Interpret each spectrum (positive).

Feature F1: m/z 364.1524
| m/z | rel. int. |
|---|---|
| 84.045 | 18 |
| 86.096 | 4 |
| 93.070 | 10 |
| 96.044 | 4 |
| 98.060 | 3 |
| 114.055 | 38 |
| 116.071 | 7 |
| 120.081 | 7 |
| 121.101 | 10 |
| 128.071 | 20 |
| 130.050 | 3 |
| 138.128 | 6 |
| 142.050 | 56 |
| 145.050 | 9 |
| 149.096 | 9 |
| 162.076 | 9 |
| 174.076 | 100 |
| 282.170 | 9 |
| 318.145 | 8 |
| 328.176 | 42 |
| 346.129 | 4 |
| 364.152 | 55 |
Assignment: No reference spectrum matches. Formula: undetermined. Fragments with one fitting formula: 149.096 C10H13O+, 142.050 C6H8NO3+, 138.128 C9H16N+, 128.071 C6H10NO2+, 121.101 C9H13+, 120.081 C8H10N+, 116.071 C5H10NO2+, 114.055 C5H8NO2+, 93.070 C7H9+, 84.045 C4H6NO+. RT 4.8 min.

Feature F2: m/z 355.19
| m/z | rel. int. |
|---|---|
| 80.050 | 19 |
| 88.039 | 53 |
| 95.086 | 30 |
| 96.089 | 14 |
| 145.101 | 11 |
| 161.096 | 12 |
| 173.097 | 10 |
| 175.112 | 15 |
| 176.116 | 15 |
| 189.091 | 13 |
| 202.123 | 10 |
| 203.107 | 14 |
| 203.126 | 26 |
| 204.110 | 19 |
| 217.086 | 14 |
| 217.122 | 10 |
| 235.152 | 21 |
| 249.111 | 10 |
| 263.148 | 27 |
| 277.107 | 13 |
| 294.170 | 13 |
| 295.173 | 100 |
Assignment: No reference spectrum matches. Formula: undetermined. Fragments with one fitting formula: 145.101 C11H13+, 95.086 C7H11+, 88.039 C3H6NO2+, 80.050 C5H6N+. RT 6.1 min.

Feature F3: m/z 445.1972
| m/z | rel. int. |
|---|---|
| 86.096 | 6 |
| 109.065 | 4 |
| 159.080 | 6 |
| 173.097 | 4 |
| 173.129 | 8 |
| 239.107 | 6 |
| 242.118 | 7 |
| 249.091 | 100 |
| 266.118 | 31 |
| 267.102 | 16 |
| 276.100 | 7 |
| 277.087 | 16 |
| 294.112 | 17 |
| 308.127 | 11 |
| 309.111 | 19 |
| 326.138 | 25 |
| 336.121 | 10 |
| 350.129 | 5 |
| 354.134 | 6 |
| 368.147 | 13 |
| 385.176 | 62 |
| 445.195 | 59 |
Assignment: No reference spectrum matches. Formula: undetermined. Fragments with one fitting formula: 86.096 C5H12N+. RT 5.3 min.

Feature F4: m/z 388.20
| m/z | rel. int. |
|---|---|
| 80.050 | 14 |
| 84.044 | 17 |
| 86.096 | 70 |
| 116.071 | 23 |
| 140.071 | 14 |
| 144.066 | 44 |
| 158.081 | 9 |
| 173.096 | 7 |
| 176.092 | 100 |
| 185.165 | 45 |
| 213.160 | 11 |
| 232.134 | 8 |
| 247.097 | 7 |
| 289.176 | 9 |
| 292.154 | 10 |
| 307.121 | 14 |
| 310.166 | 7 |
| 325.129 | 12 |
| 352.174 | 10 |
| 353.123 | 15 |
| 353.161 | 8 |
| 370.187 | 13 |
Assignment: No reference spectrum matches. Formula: undetermined. Fragments with one fitting formula: 158.081 C7H12NO3+, 144.066 C6H10NO3+, 140.071 C7H10NO2+, 116.071 C5H10NO2+, 86.096 C5H12N+, 84.044 C4H6NO+, 80.050 C5H6N+. RT 4.3 min.

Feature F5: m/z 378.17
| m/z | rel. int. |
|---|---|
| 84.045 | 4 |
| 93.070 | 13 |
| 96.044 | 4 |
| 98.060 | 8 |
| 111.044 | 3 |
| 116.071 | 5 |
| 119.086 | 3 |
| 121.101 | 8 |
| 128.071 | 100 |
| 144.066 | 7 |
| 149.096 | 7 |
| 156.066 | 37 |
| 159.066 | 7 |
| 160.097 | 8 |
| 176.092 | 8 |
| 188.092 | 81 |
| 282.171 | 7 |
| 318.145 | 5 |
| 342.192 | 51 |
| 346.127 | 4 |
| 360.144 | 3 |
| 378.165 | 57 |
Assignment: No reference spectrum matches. Formula: undetermined. Fragments with one fitting formula: 160.097 C7H14NO3+, 156.066 C7H10NO3+, 149.096 C10H13O+, 144.066 C6H10NO3+, 128.071 C6H10NO2+, 121.101 C9H13+, 116.071 C5H10NO2+, 98.060 C5H8NO+, 93.070 C7H9+. RT 5.5 min.

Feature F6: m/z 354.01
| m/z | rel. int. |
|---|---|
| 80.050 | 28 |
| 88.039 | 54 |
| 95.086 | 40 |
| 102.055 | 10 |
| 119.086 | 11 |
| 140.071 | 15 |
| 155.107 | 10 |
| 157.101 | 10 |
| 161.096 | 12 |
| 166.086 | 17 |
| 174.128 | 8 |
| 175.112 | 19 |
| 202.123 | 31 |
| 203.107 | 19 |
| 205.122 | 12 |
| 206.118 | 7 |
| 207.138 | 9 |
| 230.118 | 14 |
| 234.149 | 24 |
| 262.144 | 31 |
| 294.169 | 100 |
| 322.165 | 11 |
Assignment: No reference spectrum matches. Formula: undetermined. Fragments with one fitting formula: 140.071 C7H10NO2+, 119.086 C9H11+, 102.055 C4H8NO2+, 95.086 C7H11+, 88.039 C3H6NO2+, 80.050 C5H6N+. RT 5.7 min.

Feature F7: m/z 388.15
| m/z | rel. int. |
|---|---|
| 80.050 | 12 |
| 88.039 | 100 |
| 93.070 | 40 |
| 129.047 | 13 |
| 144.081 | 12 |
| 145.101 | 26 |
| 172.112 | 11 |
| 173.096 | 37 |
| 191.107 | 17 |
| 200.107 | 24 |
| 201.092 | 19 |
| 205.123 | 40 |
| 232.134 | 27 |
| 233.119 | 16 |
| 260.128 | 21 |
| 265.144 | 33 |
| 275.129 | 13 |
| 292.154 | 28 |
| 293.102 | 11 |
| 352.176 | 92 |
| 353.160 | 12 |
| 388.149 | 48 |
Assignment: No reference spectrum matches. Formula: undetermined. Fragments with one fitting formula: 172.112 C12H14N+, 145.101 C11H13+, 144.081 C10H10N+, 93.070 C7H9+, 88.039 C3H6NO2+, 80.050 C5H6N+. RT 6.1 min.

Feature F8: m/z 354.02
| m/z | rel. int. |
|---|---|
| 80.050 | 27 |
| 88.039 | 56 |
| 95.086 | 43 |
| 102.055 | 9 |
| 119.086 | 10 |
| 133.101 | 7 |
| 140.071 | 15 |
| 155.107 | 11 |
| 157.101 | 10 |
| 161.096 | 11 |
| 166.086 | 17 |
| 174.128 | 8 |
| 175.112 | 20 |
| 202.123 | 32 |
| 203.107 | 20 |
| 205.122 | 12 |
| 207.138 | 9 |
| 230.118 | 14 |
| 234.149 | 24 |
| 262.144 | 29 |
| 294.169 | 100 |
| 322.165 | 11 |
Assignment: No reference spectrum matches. Formula: undetermined. Fragments with one fitting formula: 140.071 C7H10NO2+, 133.101 C10H13+, 119.086 C9H11+, 102.055 C4H8NO2+, 95.086 C7H11+, 88.039 C3H6NO2+, 80.050 C5H6N+. RT 5.6 min.

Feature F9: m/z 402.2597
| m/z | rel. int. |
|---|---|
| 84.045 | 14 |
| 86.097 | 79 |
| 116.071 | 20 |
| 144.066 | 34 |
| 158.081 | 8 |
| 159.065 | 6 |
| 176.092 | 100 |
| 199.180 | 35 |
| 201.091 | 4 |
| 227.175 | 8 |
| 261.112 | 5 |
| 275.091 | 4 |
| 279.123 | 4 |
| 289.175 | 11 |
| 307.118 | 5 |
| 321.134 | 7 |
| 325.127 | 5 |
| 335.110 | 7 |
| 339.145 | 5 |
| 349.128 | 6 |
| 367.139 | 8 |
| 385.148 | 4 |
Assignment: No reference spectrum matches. Formula: undetermined. Fragments with one fitting formula: 158.081 C7H12NO3+, 144.066 C6H10NO3+, 116.071 C5H10NO2+, 86.097 C5H12N+, 84.045 C4H6NO+. RT 5.0 min.

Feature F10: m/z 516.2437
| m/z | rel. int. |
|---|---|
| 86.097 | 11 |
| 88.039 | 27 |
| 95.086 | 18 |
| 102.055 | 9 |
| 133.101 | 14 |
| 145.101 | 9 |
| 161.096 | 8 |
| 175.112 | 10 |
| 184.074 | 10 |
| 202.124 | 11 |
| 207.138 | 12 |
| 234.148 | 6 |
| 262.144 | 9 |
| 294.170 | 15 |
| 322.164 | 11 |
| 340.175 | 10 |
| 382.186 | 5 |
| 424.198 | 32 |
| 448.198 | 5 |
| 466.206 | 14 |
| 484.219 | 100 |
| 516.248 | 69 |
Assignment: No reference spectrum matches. Formula: undetermined. Fragments with one fitting formula: 145.101 C11H13+, 133.101 C10H13+, 102.055 C4H8NO2+, 95.086 C7H11+, 88.039 C3H6NO2+, 86.097 C5H12N+. RT 4.6 min.

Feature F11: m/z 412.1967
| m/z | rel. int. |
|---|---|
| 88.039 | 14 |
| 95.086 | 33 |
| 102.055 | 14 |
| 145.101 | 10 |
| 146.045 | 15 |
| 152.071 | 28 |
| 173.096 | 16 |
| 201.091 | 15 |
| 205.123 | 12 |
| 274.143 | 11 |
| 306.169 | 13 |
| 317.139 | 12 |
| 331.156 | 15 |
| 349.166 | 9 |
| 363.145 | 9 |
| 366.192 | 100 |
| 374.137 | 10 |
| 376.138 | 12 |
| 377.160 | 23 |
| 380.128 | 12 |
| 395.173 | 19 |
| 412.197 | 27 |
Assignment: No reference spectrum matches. Formula: undetermined. Fragments with one fitting formula: 152.071 C8H10NO2+, 145.101 C11H13+, 102.055 C4H8NO2+, 95.086 C7H11+, 88.039 C3H6NO2+. RT 6.1 min.

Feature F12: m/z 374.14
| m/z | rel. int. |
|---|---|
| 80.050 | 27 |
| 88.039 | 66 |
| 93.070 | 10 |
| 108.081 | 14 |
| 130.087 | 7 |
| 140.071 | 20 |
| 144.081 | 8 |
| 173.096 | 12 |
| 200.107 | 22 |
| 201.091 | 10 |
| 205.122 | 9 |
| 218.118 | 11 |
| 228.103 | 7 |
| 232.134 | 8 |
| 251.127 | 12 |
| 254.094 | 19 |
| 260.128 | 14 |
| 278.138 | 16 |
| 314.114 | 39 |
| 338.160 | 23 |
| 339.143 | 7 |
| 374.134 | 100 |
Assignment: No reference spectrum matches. Formula: undetermined. Fragments with one fitting formula: 144.081 C10H10N+, 140.071 C7H10NO2+, 130.087 C6H12NO2+, 108.081 C7H10N+, 93.070 C7H9+, 88.039 C3H6NO2+, 80.050 C5H6N+. RT 4.5 min.

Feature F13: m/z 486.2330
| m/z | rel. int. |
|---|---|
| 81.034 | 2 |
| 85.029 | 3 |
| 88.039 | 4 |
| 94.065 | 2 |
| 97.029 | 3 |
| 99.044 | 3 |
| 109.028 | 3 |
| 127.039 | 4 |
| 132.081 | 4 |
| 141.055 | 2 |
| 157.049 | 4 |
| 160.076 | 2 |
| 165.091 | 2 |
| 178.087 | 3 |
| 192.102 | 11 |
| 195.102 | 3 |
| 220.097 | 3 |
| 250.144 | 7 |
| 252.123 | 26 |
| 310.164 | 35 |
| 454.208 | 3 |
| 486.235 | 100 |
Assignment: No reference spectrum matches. Formula: undetermined. Fragments with one fitting formula: 141.055 C7H9O3+, 132.081 C9H10N+, 127.039 C6H7O3+, 109.028 C6H5O2+, 99.044 C5H7O2+, 97.029 C5H5O2+, 94.065 C6H8N+, 88.039 C3H6NO2+, 85.029 C4H5O2+, 81.034 C5H5O+. RT 4.0 min.

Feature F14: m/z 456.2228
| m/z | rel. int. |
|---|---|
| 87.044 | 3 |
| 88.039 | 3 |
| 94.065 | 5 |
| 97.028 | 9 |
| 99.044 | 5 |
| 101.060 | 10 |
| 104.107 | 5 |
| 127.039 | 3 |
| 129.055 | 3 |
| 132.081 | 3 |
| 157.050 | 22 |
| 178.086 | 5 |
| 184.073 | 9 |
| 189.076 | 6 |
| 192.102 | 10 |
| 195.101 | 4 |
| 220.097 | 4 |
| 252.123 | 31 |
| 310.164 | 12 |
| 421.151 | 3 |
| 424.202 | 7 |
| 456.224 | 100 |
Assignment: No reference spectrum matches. Formula: undetermined. Fragments with one fitting formula: 132.081 C9H10N+, 129.055 C6H9O3+, 127.039 C6H7O3+, 104.107 C5H14NO+, 101.060 C5H9O2+, 99.044 C5H7O2+, 97.028 C5H5O2+, 94.065 C6H8N+, 88.039 C3H6NO2+, 87.044 C4H7O2+. RT 4.2 min.

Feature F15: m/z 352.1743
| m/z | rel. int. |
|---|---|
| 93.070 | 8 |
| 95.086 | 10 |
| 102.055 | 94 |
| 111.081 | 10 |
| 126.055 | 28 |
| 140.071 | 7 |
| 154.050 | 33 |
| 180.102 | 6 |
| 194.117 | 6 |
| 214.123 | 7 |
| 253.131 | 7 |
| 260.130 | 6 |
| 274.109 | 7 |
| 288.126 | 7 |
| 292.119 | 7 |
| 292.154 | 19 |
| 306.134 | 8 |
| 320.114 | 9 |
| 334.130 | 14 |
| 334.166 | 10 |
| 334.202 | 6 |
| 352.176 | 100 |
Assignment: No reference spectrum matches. Formula: undetermined. Fragments with one fitting formula: 154.050 C7H8NO3+, 140.071 C7H10NO2+, 126.055 C6H8NO2+, 111.081 C7H11O+, 102.055 C4H8NO2+, 95.086 C7H11+, 93.070 C7H9+. RT 4.6 min.

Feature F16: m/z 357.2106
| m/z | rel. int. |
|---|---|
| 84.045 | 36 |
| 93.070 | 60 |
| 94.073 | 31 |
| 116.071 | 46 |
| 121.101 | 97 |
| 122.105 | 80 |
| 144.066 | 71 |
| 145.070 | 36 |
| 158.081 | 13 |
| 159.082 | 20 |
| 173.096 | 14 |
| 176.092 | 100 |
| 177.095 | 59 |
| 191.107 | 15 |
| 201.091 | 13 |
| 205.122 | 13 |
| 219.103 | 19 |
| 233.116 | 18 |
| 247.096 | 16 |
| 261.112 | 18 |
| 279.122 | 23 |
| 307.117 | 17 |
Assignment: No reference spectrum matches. Formula: undetermined. Fragments with one fitting formula: 158.081 C7H12NO3+, 144.066 C6H10NO3+, 121.101 C9H13+, 116.071 C5H10NO2+, 93.070 C7H9+, 84.045 C4H6NO+. RT 6.1 min.

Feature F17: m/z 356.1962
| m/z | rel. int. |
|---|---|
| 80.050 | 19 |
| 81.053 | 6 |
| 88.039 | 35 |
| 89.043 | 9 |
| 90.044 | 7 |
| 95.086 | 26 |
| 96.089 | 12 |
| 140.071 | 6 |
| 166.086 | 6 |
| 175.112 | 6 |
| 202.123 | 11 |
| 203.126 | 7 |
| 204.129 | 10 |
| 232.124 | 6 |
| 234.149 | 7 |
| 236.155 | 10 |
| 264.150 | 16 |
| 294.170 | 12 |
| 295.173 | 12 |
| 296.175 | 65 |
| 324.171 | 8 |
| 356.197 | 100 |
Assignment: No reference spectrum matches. Formula: undetermined. Fragments with one fitting formula: 140.071 C7H10NO2+, 95.086 C7H11+, 88.039 C3H6NO2+, 80.050 C5H6N+. RT 5.6 min.

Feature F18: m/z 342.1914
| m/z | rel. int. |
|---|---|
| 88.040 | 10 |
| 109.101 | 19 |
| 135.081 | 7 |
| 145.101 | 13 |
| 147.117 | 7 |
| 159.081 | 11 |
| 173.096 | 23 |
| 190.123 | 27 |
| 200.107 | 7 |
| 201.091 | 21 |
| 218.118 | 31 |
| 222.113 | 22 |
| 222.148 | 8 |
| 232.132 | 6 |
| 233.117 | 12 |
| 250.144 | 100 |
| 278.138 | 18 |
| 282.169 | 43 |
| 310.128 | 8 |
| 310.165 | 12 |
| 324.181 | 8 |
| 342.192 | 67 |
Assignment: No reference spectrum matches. Formula: undetermined. Fragments with one fitting formula: 147.117 C11H15+, 145.101 C11H13+, 135.081 C9H11O+, 109.101 C8H13+, 88.040 C3H6NO2+. RT 5.8 min.

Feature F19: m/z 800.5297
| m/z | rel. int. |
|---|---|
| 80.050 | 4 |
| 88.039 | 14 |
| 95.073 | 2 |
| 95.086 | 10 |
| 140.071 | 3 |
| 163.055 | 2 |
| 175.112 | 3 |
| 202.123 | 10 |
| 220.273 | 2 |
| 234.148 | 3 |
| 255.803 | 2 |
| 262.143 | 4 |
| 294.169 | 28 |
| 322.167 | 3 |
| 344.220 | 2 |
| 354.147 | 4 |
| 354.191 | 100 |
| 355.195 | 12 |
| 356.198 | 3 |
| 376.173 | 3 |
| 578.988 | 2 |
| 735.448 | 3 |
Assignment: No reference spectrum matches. Formula: undetermined. Fragments with one fitting formula: 95.086 C7H11+, 88.039 C3H6NO2+. RT 5.6 min.

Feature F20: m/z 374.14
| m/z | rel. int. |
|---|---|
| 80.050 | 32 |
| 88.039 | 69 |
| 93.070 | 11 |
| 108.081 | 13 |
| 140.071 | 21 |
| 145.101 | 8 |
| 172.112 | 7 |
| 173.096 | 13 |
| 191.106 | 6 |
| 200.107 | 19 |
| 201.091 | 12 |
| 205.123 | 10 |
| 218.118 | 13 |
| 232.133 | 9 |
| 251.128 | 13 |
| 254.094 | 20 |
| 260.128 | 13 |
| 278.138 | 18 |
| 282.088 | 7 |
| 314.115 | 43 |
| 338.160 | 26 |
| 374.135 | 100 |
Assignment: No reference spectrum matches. Formula: undetermined. Fragments with one fitting formula: 172.112 C12H14N+, 145.101 C11H13+, 140.071 C7H10NO2+, 108.081 C7H10N+, 93.070 C7H9+, 88.039 C3H6NO2+, 80.050 C5H6N+. RT 5.4 min.

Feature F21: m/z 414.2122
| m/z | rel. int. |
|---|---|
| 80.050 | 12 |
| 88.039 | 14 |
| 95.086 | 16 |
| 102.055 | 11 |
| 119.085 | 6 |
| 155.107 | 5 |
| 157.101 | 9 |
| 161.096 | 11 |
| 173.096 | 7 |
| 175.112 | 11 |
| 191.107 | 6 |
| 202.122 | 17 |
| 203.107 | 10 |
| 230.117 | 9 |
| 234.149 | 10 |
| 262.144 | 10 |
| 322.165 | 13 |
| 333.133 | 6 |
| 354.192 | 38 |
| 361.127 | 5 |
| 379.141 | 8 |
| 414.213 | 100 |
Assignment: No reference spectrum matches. Formula: undetermined. Fragments with one fitting formula: 157.101 C12H13+, 155.107 C9H15O2+, 119.085 C9H11+, 102.055 C4H8NO2+, 95.086 C7H11+, 88.039 C3H6NO2+, 80.050 C5H6N+. RT 4.3 min.

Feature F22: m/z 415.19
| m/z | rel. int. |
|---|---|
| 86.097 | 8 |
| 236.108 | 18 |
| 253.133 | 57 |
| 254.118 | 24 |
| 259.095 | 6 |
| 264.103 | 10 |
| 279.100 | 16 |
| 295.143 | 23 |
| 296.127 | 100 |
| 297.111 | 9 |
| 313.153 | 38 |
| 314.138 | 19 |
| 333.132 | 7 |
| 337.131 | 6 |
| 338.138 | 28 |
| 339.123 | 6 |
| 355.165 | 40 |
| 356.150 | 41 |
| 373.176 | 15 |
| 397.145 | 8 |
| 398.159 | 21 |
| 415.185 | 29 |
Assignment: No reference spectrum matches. Formula: undetermined. Fragments with one fitting formula: 86.097 C5H12N+. RT 4.6 min.

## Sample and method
Source given for the study: environmental samples
MS platform: Q Exactive
Material: seawater dissolved organic matter
Extract: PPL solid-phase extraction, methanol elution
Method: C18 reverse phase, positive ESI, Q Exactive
Latitude and longitude as deposited: 34.85 N, 121.56 W
Dataset: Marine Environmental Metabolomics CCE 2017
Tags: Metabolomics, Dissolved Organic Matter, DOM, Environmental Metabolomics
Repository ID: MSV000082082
